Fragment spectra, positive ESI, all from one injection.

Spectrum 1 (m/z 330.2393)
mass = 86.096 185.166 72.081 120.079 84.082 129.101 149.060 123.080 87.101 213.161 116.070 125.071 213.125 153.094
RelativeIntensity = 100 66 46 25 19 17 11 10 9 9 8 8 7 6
assignment = [C5H12N+] [C10H21N2O+ (C6H11NO3 lost)] [C4H10N+] [C8H10N+] [C5H10N+] [C6H13N2O+] [C9H9O2+ (C7H23N3O2 lost)] - - [C11H21N2O2+ (C5H11NO2 lost)] [C5H10NO2+] [C6H9N2O+] - -
Call: Likely formula C16H31N3O4 ([M+H]+, ion C16H32N3O4+). (p = 0.92). Retention 3.4 min.
Candidates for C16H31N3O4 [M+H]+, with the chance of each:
Leu-Val-Val, CC(C)CC(N)C(=O)NC(C(=O)NC(C(=O)O)C(C)C)C(C)C: 0.11
Ile-Val-Val, CCC(C)C(N)C(=O)NC(C(=O)NC(C(=O)O)C(C)C)C(C)C: 0.05
Val-Ile-Val, CCC(C)C(NC(=O)C(N)C(C)C)C(=O)NC(C(=O)O)C(C)C: 0.05
Val-Leu-Val, CC(C)CC(NC(=O)C(N)C(C)C)C(=O)NC(C(=O)O)C(C)C: 0.03
not listed: 0.76

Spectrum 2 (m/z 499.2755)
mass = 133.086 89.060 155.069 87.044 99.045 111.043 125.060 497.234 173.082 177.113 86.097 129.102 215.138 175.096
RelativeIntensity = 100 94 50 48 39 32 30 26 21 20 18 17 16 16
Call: Small ions: 99.045 C5H7O2+, 89.060 C4H9O2+, 87.044 C4H7O2+, 86.097 C5H12N+. Retention 3.7 min.

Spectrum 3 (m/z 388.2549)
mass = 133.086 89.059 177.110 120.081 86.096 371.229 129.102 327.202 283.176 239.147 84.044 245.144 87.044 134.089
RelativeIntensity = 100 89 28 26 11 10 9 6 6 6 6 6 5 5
assignment = [C6H13O3+] [C4H9O2+] - - - [C16H35O9+ (NH3 lost)] - [C14H31O8+ (C2H7NO lost)] [C12H27O7+ (C4H11NO2 lost)] [C10H23O6+ (C6H15NO3 lost)] - - [C4H7O2+] -
Call: Ion formula C16H38NO9+; adduct and structure open. Class: Organooxygen compounds. This scan alone may not settle the call. (p = 0.98). Retention 3.4 min.

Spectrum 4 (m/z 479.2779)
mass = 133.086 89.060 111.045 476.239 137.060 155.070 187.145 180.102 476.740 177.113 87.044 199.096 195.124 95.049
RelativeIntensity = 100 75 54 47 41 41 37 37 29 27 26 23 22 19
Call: Small ions: 89.060 C4H9O2+, 87.044 C4H7O2+. Retention 4.0 min.

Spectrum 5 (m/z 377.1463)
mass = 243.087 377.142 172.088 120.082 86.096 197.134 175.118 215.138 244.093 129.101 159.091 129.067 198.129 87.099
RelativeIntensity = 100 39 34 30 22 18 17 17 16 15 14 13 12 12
assignment = - [C17H21N4O6+ precursor] - [C8H10N+] [C5H12N+] [C15H17+ (C2H4N4O6 lost)] [C6H15N4O2+] - - [C6H13N2O+] [C10H11N2+] [C5H9N2O2+] [C14H16N+ (C3H5N3O6 lost)] -
Call: Tentatively Riboflavin, Cc1cc2nc3c(=O)[nH]c(=O)nc-3n(CC(O)C(O)C(O)CO)c2cc1C (C17H20N4O6, [M+H]+). Class: Pteridines and derivatives. (p = 0.58). Retention 3.4 min.
Candidates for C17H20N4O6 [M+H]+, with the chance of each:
Riboflavin, Cc1cc2nc3c(=O)[nH]c(=O)nc-3n(CC(O)C(O)C(O)CO)c2cc1C: 0.58
Cc1ccc2c(nc3c(=O)[nH]c(=O)nc-3n2CC(O)C(O)C(O)CO)c1C: 0.10
not listed: 0.32

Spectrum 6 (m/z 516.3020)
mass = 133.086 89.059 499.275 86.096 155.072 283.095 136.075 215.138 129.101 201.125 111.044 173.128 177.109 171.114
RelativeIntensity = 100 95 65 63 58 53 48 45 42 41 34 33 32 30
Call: Neutral losses: NH3 to 499.275. Small ions: 89.059 C4H9O2+, 86.096 C5H12N+. Retention 3.7 min.

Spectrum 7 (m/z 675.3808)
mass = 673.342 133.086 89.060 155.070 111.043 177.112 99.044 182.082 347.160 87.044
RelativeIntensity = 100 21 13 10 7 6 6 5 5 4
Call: Ion formula C30H59O16+; adduct and structure open. This ion alone may not settle the call. Some main peaks are unassigned, so the spectrum may be mixed. Retention 4.0 min.

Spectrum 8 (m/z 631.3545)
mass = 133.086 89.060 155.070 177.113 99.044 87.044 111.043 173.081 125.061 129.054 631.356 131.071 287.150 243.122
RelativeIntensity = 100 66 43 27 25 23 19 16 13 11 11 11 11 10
assignment = [C6H13O3+] [C4H9O2+] [C8H11O3+] [C8H17O4+] [C5H7O2+] [C4H7O2+] [C6H7O2+] [C8H13O4+] [C7H9O2+] [C6H9O3+] [C28H55O15+ precursor] [C6H11O3+] [C14H23O6+] [C12H19O5+]
Call: Likely formula C28H54O15 ([M+H]+, ion C28H55O15+). (p = 0.75). Retention 3.9 min.
Candidates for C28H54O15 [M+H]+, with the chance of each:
OCCOCCOCCOCCOCCOCCOC1COC2C(OCCOCCOCCOCCOCCO)COC12 (in silico): 0.05
O=C(O)CCCCC(=O)OCCOCCOCCOCCOCCOCCOCCOCCOCCOCCOCCO: 0.04
O=C(CCCCC(=O)OCCOCCOCCOCCOCCOCCO)OCCOCCOCCOCCOCCO (in silico): 0.03
not listed: 0.88

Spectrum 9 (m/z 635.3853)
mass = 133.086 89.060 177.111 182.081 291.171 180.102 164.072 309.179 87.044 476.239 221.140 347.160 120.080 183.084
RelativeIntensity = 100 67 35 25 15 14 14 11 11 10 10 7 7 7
assignment = [C6H13O3+ from *CCOCCOCCO] [C4H9O2+ from *CCOCCO] [C8H17O4+ from *CCOCCOCCOCCO] - - - - - [C4H7O2+] - [C10H21O5+ from *CCOCCOCCOCCOCCO] - - -
Call: Likely HO-PEG14-OH, OCCOCCOCCOCCOCCOCCOCCOCCOCCOCCOCCOCCOCCOCCO (C28H58O15, [M+H]+). This scan alone may not settle the call. (p = 0.79). Retention 4.0 min.
Candidates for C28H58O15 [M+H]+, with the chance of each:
HO-PEG14-OH, OCCOCCOCCOCCOCCOCCOCCOCCOCCOCCOCCOCCOCCOCCO: 0.79
COC(COCCO)COCC(COCC(COCC(COCC(COCC(COCCO)OC)OC)OC)OC)OC: 0.03
not listed: 0.18

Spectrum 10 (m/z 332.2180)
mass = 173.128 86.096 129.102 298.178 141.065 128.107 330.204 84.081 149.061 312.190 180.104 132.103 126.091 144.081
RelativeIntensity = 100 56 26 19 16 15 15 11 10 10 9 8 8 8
assignment = [C8H17N2O2+ (C7H13NO3 lost)] [C5H12N+] [C6H13N2O+] [C14H24N3O4+ (CH6O lost)] [C6H9N2O2+ (C9H21NO3 lost)] [C7H14NO+] - [C5H10N+] - - - [C6H14NO2+] [C7H12NO+] [C10H10N+ (C5H20N2O5 lost)]
Call: Ion formula probably C15H30N3O5+. (p = 0.77). Retention 3.7 min.
Candidates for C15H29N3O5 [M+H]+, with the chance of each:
Ser-Ile-Ile, CCC(C)C(NC(=O)C(NC(=O)C(N)CO)C(C)CC)C(=O)O: 0.21
Ser-Leu-Ile, CCC(C)C(NC(=O)C(CC(C)C)NC(=O)C(N)CO)C(=O)O: 0.11
Ser-Ile-Leu, CCC(C)C(NC(=O)C(N)CO)C(=O)NC(CC(C)C)C(=O)O: 0.10
Ser-Leu-Leu, CC(C)CC(NC(=O)C(CC(C)C)NC(=O)C(N)CO)C(=O)O: 0.10
Thr-Val-Ile, CCC(C)C(NC(=O)C(NC(=O)C(N)C(C)O)C(C)C)C(=O)O: 0.07
not listed: 0.41

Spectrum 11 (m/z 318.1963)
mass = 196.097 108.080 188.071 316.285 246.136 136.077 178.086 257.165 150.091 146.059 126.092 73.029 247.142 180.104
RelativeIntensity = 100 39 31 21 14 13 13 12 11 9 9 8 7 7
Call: Small ions: 126.092 C7H12NO+, 73.029 C3H5O2+. Retention 4.0 min.

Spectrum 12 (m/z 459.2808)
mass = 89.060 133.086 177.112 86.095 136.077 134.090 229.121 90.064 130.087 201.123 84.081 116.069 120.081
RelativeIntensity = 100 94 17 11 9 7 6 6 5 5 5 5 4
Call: Small ions: 130.087 C6H12NO2+, 89.060 C4H9O2+, 86.095 C5H12N+. Retention 3.7 min.

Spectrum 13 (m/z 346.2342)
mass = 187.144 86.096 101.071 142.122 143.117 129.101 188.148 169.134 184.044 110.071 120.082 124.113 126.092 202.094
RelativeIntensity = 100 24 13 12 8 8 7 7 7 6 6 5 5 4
assignment = [C9H19N2O2+ (C7H13NO3 lost)] [C5H12N+] [C4H9N2O+] [C8H16NO+] [C7H15N2O+] [C6H13N2O+] - [C9H17N2O+ (C7H15NO4 lost)] - [C5H8N3+] - [C8H14N+] [C7H12NO+] -
Call: [M+H]+ of C16H31N3O5; a weak lead is Thr-Leu-Ile, CCC(C)C(NC(=O)C(CC(C)C)NC(=O)C(N)C(C)O)C(=O)O or something close to it. (p = 0.50). Retention 3.5 min.
Candidates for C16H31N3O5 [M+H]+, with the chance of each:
Thr-Ile-Leu, CCC(C)C(NC(=O)C(N)C(C)O)C(=O)NC(CC(C)C)C(=O)O: 0.10
Thr-Ile-Ile, CCC(C)C(NC(=O)C(NC(=O)C(N)C(C)O)C(C)CC)C(=O)O: 0.08
Thr-Leu-Ile, CCC(C)C(NC(=O)C(CC(C)C)NC(=O)C(N)C(C)O)C(=O)O: 0.05
Thr-Leu-Leu, CC(C)CC(NC(=O)C(CC(C)C)NC(=O)C(N)C(C)O)C(=O)O: 0.04
not listed: 0.73

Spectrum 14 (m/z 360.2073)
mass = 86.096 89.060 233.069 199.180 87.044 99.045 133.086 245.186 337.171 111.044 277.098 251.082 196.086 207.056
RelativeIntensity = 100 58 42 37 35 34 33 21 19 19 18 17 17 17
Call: Small ions: 89.060 C4H9O2+, 87.044 C4H7O2+, 86.096 C5H12N+. Retention 4.0 min.

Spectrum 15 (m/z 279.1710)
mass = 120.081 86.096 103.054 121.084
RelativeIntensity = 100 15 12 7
assignment = [C8H10N+ (C7H13NO3 lost)] [C5H12N+ (C10H11NO3 lost)] [C8H7+ (C7H16N2O3 lost)] -
Call: [M+H]+ of C15H22N2O3; a weak lead is H-Leu-Phe-OH, CC(C)CC(N)C(=O)NC(Cc1ccccc1)C(=O)O or something close to it. Class: Carboxylic acids and derivatives. (p = 0.66). Retention 3.6 min.
Candidates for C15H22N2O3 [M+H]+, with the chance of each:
H-Leu-Phe-OH, CC(C)CC(N)C(=O)NC(Cc1ccccc1)C(=O)O: 0.30
Phenylalanylisoleucine, CCC(C)C(NC(=O)C(N)Cc1ccccc1)C(=O)O: 0.11
H-Ile-Phe, CCC(C)C(N)C(=O)NC(Cc1ccccc1)C(=O)O: 0.08
H-Phe-Leu-OH, CC(C)CC(NC(=O)C(N)Cc1ccccc1)C(=O)O: 0.03
not listed: 0.48

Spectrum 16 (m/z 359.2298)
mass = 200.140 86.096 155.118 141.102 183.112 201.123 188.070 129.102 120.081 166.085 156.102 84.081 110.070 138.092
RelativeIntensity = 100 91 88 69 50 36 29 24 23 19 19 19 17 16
assignment = [C9H18N3O2+ (C7H13NO3 lost)] [C5H12N+] [C8H15N2O+] [C7H13N2O+] [C9H15N2O2+ (C7H16N2O3 lost)] [C9H17N2O3+ (C7H14N2O2 lost)] [C11H10NO2+ (C5H21N3O3 lost)] [C6H13N2O+] [C8H10N+] [C9H12NO2+ (C7H19N3O3 lost)] [C8H14NO2+] [C5H10N+] [C5H8N3+] [C8H12NO+]
Call: [M+H]+ of C16H30N4O5; a weak lead is Asn-Ile-Leu, CCC(C)C(NC(=O)C(N)CC(N)=O)C(=O)NC(CC(C)C)C(=O)O or something close to it. Class: Polypeptides. (p = 0.52). Retention 3.6 min.

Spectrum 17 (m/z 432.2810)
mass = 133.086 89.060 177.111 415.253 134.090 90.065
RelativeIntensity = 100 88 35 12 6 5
assignment = [C6H13O3+ from *CCOCCOCCO] [C4H9O2+ from *CCOCCO] [C8H17O4+ from *CCOCCOCCOCCO] [C18H39O10+ (NH3 lost)] - -
Call: Likely Nonaethylene glycol, OCCOCCOCCOCCOCCOCCOCCOCCOCCO (C18H38O10, [M+NH4]+). (p = 0.86). Retention 3.6 min.
Candidates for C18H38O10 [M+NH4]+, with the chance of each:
Nonaethylene glycol, OCCOCCOCCOCCOCCOCCOCCOCCOCCO: 0.86
not listed: 0.14

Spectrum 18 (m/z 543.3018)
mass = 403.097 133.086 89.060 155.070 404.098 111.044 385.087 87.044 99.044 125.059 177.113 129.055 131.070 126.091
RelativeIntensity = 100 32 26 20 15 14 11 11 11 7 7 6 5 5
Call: Ion formula probably C24H47O13+. This ion alone may not settle the call. Some main peaks are unassigned, so the spectrum may be mixed. Retention 3.7 min.

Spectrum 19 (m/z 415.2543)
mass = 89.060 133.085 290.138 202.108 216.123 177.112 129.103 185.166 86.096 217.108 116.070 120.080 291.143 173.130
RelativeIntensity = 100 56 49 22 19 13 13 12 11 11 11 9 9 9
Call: Small ions: 116.070 C5H10NO2+, 89.060 C4H9O2+, 86.096 C5H12N+. Retention 3.6 min.

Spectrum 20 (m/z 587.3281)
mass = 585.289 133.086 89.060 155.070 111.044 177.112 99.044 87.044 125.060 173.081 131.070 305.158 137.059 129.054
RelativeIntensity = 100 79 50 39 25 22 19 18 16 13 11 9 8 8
assignment = - [C6H13O3+] [C4H9O2+] [C8H11O3+] [C6H7O2+] [C8H17O4+] [C5H7O2+] [C4H7O2+] [C7H9O2+] [C8H13O4+] [C6H11O3+] [C14H25O7+] - [C6H9O3+]
Call: Ion formula probably C26H51O14+. (p = 0.65). Retention 3.8 min.
Candidates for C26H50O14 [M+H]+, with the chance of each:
OCCOCCOCCOCCOCCOC1COC2C(OCCOCCOCCOCCOCCO)COC12 (in silico): 0.08
O=C(CCCCC(=O)OCCOCCOCCOCCOCCO)OCCOCCOCCOCCOCCO (in silico): 0.05
not listed: 0.87

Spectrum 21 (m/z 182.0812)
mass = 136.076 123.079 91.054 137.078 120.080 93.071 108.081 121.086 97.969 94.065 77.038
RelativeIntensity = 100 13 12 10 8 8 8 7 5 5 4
assignment = [C8H10NO+ (CH2O2 lost)] - [C7H7+ (C2H5NO3 lost)] - [C8H10N+ (CH2O3 lost)] [C7H9+ (C2H3NO3 lost)] [C7H10N+ (C2H2O3 lost)] - - [C6H8N+ (C3H4O3 lost)] [C6H5+ (C3H7NO3 lost)]
Call: Likely formula C9H11NO3 ([M+H]+, ion C9H12NO3+). (p = 0.89). Retention 4.0 min.

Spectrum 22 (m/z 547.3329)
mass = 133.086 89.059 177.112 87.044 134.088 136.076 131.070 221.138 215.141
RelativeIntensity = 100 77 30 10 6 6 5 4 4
assignment = [C6H13O3+] [C4H9O2+] [C8H17O4+] [C4H7O2+] - - [C6H11O3+] [C10H21O5+] -
Call: Tentatively dodecaethylene glycol, OCCOCCOCCOCCOCCOCCOCCOCCOCCOCCOCCOCCO (C24H50O13, [M+H]+). (p = 0.68). Retention 3.8 min.
Candidates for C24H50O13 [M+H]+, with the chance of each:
dodecaethylene glycol, OCCOCCOCCOCCOCCOCCOCCOCCOCCOCCOCCOCCO: 0.68
not listed: 0.32

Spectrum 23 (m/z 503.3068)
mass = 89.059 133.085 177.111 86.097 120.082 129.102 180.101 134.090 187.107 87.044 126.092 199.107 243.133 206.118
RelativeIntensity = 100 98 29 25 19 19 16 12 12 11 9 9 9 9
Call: Small ions: 120.082 C8H10N+, 89.059 C4H9O2+, 87.044 C4H7O2+, 86.097 C5H12N+. Retention 3.8 min.

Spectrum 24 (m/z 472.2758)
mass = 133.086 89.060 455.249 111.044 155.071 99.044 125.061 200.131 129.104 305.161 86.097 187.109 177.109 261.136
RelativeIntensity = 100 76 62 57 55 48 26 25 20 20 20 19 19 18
assignment = [C6H13O3+] [C4H9O2+] [C20H39O11+ (NH3 lost)] [C6H7O2+] [C8H11O3+] [C5H7O2+] [C7H9O2+] - - - - - - -
Call: Likely formula C20H38O11 ([M+NH4]+, ion C20H42NO11+). (p = 0.86). Retention 3.5 min.
Candidates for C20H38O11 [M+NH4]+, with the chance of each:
OCCOCCOCCOCCOC=COC=COCCOCCOCCOCCO (in silico): 0.06
OCCOCCOCCOCCOC1COC2C(OCCOCCOCCO)COC12 (in silico): 0.04
not listed: 0.90

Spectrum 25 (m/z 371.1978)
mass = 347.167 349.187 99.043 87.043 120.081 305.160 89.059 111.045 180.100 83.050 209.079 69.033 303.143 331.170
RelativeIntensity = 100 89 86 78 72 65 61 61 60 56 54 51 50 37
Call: Small ions: 120.081 C8H10N+, 111.045 C6H7O2+, 89.059 C4H9O2+, 87.043 C4H7O2+. Retention 4.0 min.

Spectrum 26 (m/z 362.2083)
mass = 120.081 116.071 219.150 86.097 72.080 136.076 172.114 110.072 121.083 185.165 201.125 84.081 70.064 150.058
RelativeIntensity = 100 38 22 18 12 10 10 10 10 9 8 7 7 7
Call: Small ions: 120.081 C8H10N+, 116.071 C5H10NO2+, 86.097 C5H12N+, 84.081 C5H10N+, 72.080 C4H10N+, 70.064 C4H8N+. Retention 3.3 min.

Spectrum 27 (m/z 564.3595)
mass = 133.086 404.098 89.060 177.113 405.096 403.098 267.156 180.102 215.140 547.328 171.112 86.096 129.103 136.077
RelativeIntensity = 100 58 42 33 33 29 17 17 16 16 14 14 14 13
assignment = [C6H13O3+ from *CCOCCOCCO] - [C4H9O2+ from *CCOCCO] [C8H17O4+ from *CCOCCOCCOCCO] - - [C15H23O4+] [C10H14NO2+] - [C24H51O13+ (NH3 lost)] - - - -
Call: Likely dodecaethylene glycol, OCCOCCOCCOCCOCCOCCOCCOCCOCCOCCOCCOCCO (C24H50O13, [M+NH4]+). Class: Organooxygen compounds. (p = 0.81). Retention 3.9 min.
Candidates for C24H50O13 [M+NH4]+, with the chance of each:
dodecaethylene glycol, OCCOCCOCCOCCOCCOCCOCCOCCOCCOCCOCCOCCO: 0.81
COC(COCCOCCOCCOCCOCCOCCOCCOCCOCCOCCO)OC: 0.05
not listed: 0.14

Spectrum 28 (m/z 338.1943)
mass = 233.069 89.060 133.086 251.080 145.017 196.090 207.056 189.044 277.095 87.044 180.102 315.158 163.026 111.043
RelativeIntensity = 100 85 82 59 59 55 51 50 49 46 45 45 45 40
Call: Formula candidates: C18H28NO5+ (score 0.19, explains 63%). Small ions: 89.060 C4H9O2+, 87.044 C4H7O2+. Retention 4.0 min.

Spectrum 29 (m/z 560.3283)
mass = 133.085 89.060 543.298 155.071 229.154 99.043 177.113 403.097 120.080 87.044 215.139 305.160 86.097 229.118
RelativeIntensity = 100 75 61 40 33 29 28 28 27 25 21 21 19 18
assignment = [C6H13O3+] [C4H9O2+] [C24H47O13+ (NH3 lost)] [C8H11O3+] - [C5H7O2+] [C8H17O4+] - [C8H10N+] [C4H7O2+] - [C14H25O7+] [C5H12N+] -
Call: Ion formula probably C24H50NO13+. (p = 0.80). Retention 3.8 min.

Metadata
Sample origin: Homo sapiens
Instrument: maXis
Preparation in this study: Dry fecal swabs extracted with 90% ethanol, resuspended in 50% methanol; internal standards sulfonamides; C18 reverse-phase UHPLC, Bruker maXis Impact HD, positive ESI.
Method: C18 RP-UHPLC, positive ESI, Bruker maXis Impact HD
Material: feces (swab extract)
Extract: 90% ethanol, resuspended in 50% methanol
Study: feeding study
